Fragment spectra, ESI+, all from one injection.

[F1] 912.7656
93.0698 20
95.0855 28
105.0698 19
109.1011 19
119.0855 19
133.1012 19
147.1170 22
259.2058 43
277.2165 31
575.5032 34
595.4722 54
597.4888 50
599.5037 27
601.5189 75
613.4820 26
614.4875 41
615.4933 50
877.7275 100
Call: Precursor loses H2O + NH3 to 877.7275. Fragment formulas: 877.7275 C57H97O6+, 601.5189 C39H69O4+. Best ion formula, uncertain: C57H102NO7+. Retention time: 10.0 min. Collision energy 35.

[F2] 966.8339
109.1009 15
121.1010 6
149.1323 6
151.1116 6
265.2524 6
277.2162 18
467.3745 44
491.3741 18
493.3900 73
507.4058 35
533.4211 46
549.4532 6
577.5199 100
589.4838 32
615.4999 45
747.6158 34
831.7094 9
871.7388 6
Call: Fragments with one fitting formula: 151.1116 C10H15O+, 149.1323 C11H17+, 121.1010 C9H13+, 109.1009 C8H13+. Retention time: 10.0 min. Collision energy 35.

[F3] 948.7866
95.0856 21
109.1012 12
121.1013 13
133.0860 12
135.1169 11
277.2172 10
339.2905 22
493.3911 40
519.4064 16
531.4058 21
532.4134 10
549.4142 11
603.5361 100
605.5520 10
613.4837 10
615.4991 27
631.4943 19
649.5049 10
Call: Best ion formula, uncertain: C57H106NO9+. Retention time: 10.0 min. Collision energy 35.

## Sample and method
Source: Homo sapiens
Acquired on: Obitrap ID-X Tribrid
Clinical group: deceased body donor
Material: tibial bone
Method: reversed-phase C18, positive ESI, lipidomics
Time: 2-10 days (fresh, pre-placement)
Decomposition stage: Fresh
Project: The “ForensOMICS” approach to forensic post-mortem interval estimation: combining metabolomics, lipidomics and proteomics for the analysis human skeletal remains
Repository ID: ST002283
